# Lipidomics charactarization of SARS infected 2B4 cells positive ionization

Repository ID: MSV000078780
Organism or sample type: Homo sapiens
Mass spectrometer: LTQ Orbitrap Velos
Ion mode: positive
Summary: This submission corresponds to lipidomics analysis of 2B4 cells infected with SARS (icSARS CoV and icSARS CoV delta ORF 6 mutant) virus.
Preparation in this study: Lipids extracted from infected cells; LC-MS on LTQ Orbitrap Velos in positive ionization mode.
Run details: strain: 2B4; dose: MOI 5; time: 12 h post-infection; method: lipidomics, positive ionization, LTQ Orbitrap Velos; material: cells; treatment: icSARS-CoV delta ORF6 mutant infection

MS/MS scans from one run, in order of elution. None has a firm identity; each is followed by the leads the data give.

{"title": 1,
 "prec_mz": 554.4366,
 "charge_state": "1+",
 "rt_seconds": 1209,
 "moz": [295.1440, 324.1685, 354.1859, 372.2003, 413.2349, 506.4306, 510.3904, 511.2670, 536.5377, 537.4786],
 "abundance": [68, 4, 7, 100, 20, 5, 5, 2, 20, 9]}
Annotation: Composition C32H60NO6+; not identified further. This scan alone may not settle the call.

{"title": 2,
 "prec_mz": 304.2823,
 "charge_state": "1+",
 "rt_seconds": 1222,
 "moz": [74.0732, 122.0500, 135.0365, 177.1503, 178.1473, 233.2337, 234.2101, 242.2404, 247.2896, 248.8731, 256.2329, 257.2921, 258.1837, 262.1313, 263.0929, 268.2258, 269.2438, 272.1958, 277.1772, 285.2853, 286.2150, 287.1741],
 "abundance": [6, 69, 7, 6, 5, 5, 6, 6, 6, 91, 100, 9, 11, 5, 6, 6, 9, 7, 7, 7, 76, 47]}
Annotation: Tentative composition C17H38NO3+. This scan alone may not settle the call. Much of the strong signal is not assigned to this ion.

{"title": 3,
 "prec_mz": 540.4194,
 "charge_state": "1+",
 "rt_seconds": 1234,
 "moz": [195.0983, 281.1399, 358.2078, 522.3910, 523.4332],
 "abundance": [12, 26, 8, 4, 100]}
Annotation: Tentative composition C31H58NO6+. This scan alone may not settle the call. Much of the strong signal is not assigned to this ion.
